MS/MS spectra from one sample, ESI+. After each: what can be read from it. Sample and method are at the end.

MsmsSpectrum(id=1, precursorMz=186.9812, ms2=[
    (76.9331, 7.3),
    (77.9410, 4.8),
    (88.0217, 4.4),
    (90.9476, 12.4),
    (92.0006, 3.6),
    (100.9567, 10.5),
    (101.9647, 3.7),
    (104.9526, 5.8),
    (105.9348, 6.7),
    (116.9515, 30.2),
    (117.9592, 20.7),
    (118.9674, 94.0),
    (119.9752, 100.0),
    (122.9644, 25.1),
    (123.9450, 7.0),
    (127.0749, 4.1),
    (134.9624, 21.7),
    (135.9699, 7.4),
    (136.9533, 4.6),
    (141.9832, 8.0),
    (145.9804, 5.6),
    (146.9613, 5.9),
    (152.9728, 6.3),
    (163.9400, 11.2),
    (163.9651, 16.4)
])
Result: Likely inorganic or metal-containing ion. RT = 8.3 min

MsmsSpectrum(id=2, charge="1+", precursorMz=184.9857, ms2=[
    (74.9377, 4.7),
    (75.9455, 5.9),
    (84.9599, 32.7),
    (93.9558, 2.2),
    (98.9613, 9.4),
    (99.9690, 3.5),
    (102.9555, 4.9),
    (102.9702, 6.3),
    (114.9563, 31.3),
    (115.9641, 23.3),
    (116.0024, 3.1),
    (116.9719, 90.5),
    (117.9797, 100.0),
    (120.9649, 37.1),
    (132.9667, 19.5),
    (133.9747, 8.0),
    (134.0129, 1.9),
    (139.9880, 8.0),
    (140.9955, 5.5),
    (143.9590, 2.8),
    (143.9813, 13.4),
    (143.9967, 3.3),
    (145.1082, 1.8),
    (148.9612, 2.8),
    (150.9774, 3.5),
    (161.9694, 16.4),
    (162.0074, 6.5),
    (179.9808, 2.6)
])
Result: Likely inorganic or metal-containing ion. RT = 7.9 min

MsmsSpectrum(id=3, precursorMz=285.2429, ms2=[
    (71.0859, 41.5, "C5H11+"),
    (81.0700, 85.2, "C6H9+"),
    (83.0857, 43.3, "C6H11+"),
    (85.1013, 100.0, "C6H13+"),
    (95.0856, 89.3, "C7H11+"),
    (97.1013, 61.8, "C7H13+"),
    (107.0854, 22.8, "C8H11+"),
    (109.1011, 39.7, "C8H13+"),
    (111.1168, 21.8, "C8H15+"),
    (113.0961, 81.3, "C7H13O+"),
    (115.9640, 17.4),
    (116.9718, 27.4),
    (119.0853, 19.3, "C9H11+"),
    (123.1168, 23.8, "C9H15+"),
    (133.1015, 18.7, "C10H13+"),
    (135.1168, 13.0, "C10H15+"),
    (137.1324, 13.8, "C10H17+"),
    (141.1271, 16.5, "C9H17O+"),
    (147.1164, 17.2, "C11H15+"),
    (161.1325, 17.5),
    (210.8840, 14.0),
    (217.1954, 41.4, "C16H25+"),
    (225.2201, 13.0),
    (233.9004, 38.6),
    (235.2053, 22.2, "C16H27O+"),
    (238.8783, 26.4),
    (261.8958, 35.9),
    (271.2267, 85.4, "C16H31O3+")
])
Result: Likely formula C17H32O3 ([M+H]+, ion C17H33O3+). RT = 7.9 min.
Chance of each structure for C17H32O3 [M+H]+: methyl 12-oxohexadecanoate, CCCCC(=O)CCCCCCCCCCC(=O)OC (0.07); methyl 11-oxohexadecanoate, CCCCCC(=O)CCCCCCCCCC(=O)OC (0.03); other (0.90)

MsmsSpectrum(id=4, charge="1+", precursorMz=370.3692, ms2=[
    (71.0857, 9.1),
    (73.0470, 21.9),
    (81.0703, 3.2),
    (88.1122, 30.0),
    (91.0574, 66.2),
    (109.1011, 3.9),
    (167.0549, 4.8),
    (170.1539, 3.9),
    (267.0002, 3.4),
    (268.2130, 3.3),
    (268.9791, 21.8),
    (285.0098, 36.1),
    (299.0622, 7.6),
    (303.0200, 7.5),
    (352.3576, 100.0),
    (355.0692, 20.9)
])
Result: Ion formula probably C23H48NO2+. Some main peaks are unassigned, so the spectrum may be mixed. RT = 8.0 min

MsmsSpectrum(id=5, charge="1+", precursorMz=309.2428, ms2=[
    (71.0859, 35.6, "C5H11+"),
    (79.0544, 25.7, "C6H7+"),
    (81.0700, 35.5, "C6H9+"),
    (83.0493, 8.8, "C5H7O+"),
    (83.0858, 6.0, "C6H11+"),
    (91.0541, 18.5, "C7H7+"),
    (93.0699, 60.1, "C7H9+"),
    (95.0493, 6.2, "C6H7O+"),
    (95.0855, 30.6, "C7H11+"),
    (97.0648, 10.7, "C6H9O+"),
    (97.1015, 7.3, "C7H13+"),
    (99.0805, 28.2, "C6H11O+"),
    (105.0698, 11.7, "C8H9+"),
    (107.0491, 5.9, "C7H7O+"),
    (107.0855, 30.0, "C8H11+"),
    (109.1013, 13.9, "C8H13+"),
    (119.0855, 10.9, "C9H11+"),
    (121.1012, 31.0, "C9H13+"),
    (133.1012, 11.5, "C10H13+"),
    (135.1169, 28.2, "C10H15+"),
    (147.1166, 5.8, "C11H15+"),
    (149.1324, 9.9, "C11H17+"),
    (151.1116, 20.3, "C10H15O+"),
    (161.1329, 14.1, "C12H17+"),
    (179.1429, 100.0, "C12H19O+"),
    (221.9077, 5.7),
    (259.2055, 7.4, "C18H27O+"),
    (277.2158, 41.8, "C18H29O2+")
])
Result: A weak lead: FA 18:3;O methyl ester, C19H32O3, [M+H]+. RT = 7.9 min

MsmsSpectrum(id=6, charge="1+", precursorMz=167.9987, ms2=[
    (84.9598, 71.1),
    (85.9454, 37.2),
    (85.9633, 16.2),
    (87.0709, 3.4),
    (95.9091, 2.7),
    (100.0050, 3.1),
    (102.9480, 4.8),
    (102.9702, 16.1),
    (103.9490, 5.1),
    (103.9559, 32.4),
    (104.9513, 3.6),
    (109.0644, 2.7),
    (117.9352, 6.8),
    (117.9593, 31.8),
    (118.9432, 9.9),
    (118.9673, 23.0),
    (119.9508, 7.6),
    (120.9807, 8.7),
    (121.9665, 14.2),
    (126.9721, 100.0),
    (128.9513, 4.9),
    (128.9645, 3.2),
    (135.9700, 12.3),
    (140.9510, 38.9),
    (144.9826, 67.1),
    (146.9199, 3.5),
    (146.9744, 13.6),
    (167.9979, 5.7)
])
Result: Likely inorganic or metal-containing ion. RT = 8.2 min

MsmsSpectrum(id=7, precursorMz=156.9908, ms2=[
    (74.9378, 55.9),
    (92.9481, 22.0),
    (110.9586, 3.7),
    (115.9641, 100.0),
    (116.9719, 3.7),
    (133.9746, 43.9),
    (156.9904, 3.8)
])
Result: Likely inorganic or metal-containing ion. RT = 8.1 min

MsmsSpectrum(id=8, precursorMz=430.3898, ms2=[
    (71.0858, 3.2),
    (73.0286, 2.4),
    (81.0700, 3.8),
    (83.0858, 3.3),
    (85.0286, 9.4, "C4H5O2+"),
    (85.1012, 4.3, "C6H13+"),
    (86.0318, 3.1),
    (93.0697, 1.7),
    (95.0856, 4.5, "C7H11+"),
    (97.0650, 1.8),
    (97.1013, 2.8),
    (109.1007, 2.2),
    (117.9763, 2.1),
    (123.1171, 1.9),
    (151.0753, 11.7, "C9H11O2+"),
    (152.0791, 2.1),
    (164.0837, 2.9),
    (167.0704, 8.0),
    (168.0737, 3.2),
    (177.0914, 2.3),
    (191.1065, 5.5),
    (192.1409, 1.6),
    (231.1376, 1.8),
    (268.8225, 1.6),
    (288.8152, 1.7),
    (311.2943, 100.0, "C20H39O2+"),
    (338.2123, 1.8),
    (430.3878, 36.1, "C25H52NO4+ (precursor)")
])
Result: Ion formula probably C25H52NO4+. RT = 7.8 min

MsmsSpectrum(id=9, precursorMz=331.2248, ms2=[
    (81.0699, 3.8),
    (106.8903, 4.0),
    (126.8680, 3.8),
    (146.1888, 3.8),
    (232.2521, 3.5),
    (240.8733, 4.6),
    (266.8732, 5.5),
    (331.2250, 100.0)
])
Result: Composition C19H32NaO3+; not identified further. Another ion of the same compound would help confirm this. RT = 8.2 min

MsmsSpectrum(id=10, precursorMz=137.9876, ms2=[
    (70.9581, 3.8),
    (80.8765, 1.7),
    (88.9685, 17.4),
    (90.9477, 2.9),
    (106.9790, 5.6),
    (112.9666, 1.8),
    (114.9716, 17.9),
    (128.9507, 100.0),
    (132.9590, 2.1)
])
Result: Likely inorganic or metal-containing ion. RT = 8.1 min

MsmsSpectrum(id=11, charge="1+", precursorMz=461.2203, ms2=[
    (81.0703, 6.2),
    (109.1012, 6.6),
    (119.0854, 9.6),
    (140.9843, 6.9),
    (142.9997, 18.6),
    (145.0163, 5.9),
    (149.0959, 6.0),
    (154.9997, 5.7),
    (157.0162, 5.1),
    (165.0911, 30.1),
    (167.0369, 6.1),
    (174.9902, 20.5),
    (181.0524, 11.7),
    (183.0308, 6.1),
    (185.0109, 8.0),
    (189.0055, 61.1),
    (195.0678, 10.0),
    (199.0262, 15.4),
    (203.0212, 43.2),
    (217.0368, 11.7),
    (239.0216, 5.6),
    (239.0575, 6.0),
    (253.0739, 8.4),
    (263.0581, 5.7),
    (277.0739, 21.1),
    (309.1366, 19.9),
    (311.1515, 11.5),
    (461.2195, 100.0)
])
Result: By mass alone: 149.0959 C10H13O+, 119.0854 C9H11+, 109.1012 C8H13+, 81.0703 C6H9+. Formula candidates: C23H30FN4O5+ (score 0.09, explains 97%). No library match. RT = 7.8 min

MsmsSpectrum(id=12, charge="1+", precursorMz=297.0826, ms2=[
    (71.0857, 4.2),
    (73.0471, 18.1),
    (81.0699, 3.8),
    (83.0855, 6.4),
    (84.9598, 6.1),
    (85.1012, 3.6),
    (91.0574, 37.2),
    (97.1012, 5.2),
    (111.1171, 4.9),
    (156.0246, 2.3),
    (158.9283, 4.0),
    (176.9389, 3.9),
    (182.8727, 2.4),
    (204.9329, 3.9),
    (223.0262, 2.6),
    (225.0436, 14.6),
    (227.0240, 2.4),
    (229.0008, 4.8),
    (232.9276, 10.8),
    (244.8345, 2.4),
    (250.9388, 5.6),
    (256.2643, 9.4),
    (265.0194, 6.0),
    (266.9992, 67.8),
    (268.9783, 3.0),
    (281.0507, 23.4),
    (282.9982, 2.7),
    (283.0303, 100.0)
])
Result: Reads as iron adduct ion (FeC10H25O4S+). RT = 8.1 min

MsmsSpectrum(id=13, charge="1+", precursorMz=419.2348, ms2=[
    (81.0703, 4.7, "C6H9+"),
    (95.0861, 3.9),
    (141.0444, 3.6),
    (251.0468, 100.0, "C12H12O4P+"),
    (251.0730, 7.9),
    (307.1089, 52.9, "C16H20O4P+"),
    (363.1714, 64.5, "C20H28O4P+")
])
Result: [M+H]+ of C24H35O4P; a weak lead is CC(C)(C)c1ccc(OP(=O)(O)Oc2ccccc2C(C)(C)C)c(C(C)(C)C)c1 or something close to it. RT = 8.0 min.
Chance of each structure for C24H35O4P [M+H]+: CC(C)(C)c1ccc(OP(=O)(O)Oc2ccccc2C(C)(C)C)c(C(C)(C)C)c1 (0.11); CC(C)(C)c1ccc(OP(=O)(O)Oc2ccc(C(C)(C)C)cc2C(C)(C)C)cc1 (in silico) (0.05); other (0.84)

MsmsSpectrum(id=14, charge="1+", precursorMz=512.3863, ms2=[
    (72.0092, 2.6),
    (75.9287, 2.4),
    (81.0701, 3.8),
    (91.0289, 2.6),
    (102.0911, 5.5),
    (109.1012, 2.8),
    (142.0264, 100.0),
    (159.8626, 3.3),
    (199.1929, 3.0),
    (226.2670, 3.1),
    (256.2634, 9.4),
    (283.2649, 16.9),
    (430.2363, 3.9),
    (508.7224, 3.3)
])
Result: By mass alone: 102.0911 C5H12NO+. Formula candidates: C29H55NO4P+ (score 0.17, explains 56%). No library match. RT = 8.3 min

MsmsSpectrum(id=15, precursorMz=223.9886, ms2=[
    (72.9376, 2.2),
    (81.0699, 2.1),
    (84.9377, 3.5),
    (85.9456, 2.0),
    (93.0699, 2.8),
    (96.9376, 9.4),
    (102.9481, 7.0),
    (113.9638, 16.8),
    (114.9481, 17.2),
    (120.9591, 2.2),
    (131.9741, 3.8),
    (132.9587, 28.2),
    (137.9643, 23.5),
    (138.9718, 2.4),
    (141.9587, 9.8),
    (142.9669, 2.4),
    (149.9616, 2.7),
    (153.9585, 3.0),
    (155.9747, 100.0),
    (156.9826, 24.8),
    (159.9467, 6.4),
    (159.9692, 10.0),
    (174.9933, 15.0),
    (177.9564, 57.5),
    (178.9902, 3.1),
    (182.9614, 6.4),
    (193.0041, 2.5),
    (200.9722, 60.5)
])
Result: Likely inorganic or metal-containing ion. RT = 8.2 min

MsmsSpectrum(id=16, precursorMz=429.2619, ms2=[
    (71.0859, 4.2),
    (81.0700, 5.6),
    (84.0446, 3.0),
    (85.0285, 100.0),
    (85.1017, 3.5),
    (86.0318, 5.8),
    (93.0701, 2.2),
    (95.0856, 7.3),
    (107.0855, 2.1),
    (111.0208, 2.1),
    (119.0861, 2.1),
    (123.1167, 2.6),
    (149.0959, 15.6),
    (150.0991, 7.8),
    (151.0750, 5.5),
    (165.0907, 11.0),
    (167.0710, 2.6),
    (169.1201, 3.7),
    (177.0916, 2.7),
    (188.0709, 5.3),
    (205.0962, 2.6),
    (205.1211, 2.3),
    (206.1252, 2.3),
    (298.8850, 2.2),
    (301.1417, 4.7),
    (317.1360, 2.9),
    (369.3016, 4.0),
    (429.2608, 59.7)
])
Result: By mass alone: 149.0959 C10H13O+, 95.0856 C7H11+, 85.0285 C4H5O2+, 81.0700 C6H9+. Formula: undetermined. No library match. RT = 8.0 min

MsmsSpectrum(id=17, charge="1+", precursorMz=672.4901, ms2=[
    (71.0858, 17.1, "C5H11+"),
    (73.0652, 6.7, "C4H9O+"),
    (78.9139, 3.5),
    (85.1013, 19.2, "C6H13+"),
    (87.0443, 13.0, "C4H7O2+"),
    (89.0597, 45.9, "C4H9O2+"),
    (103.0390, 100.0, "C4H7O3+"),
    (103.0753, 6.4, "C5H11O2+"),
    (117.0908, 5.5, "C6H13O2+"),
    (133.0861, 15.5, "C6H13O3+"),
    (147.0652, 6.2, "C6H11O4+"),
    (177.1125, 8.4, "C8H17O4+"),
    (198.0562, 3.4),
    (201.9371, 4.0),
    (271.2638, 6.4, "C17H35O2+"),
    (315.2897, 5.9, "C19H39O3+"),
    (363.9796, 3.7),
    (444.9575, 4.2),
    (672.4870, 5.2, "C33H70NO12+ (precursor)")
])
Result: [M+NH4]+ of C33H66O12; a weak lead is CCCCCCCCCCCCCOCCOCCOCCOCCOCCOCCOCCOCCOCCOCC(=O)O or something close to it. RT = 7.8 min.
Chance of each structure for C33H66O12 [M+NH4]+: CCCCCCCCCCCCCOCCOCCOCCOCCOCCOCCOCCOCCOCCOCC(=O)O (0.42); other (0.58)

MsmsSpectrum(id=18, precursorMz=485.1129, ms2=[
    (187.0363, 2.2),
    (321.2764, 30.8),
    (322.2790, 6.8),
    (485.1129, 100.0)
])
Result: Composition C23H21F3N2NaO3S+; not identified further. Another ion of the same compound would help confirm this. RT = 8.1 min

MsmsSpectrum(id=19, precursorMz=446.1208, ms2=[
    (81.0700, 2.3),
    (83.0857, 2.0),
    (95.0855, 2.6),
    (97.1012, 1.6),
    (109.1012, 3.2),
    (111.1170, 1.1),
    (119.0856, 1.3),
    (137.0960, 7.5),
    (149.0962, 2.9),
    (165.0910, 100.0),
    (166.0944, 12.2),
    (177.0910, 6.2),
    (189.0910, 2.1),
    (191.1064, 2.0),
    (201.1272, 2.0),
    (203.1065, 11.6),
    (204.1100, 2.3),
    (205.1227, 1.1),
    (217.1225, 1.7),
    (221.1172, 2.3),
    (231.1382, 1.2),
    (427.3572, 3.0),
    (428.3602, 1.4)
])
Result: Formula candidates: C21H24N3O4S2+ (score 0.74, explains 93%). The first would be C21H23N3O4S2 as [M+H]+. Under C21H24N3O4S2+: peaks explained: 203.1065 C13H15O2+, 177.0910 C11H13O2+, 165.0910 C10H13O2+, 137.0960 C9H13O+. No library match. RT = 8.1 min

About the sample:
The study covers: Homo sapiens, Solanum lycopersicum
Mass spectrometer: Q Exactive
Study design: Benchmark dataset of mixtures of four extracts (human serum reference material, two human fecal samples, tomato seedling) combined at defined ratios. Runs were acquired on a Q Exactive under three chromatographic conditions to test ordination methods on gradients of sample proportions.
Sample metadata: extract: 70/30 methanol/water, SPE; group: mixture percent fecal 1_fecal 2_tomato_serum: 0_25_0_75; material: mixture of extracts; method: C18-RTshift chromatography, positive mode, Q Exactive
Title: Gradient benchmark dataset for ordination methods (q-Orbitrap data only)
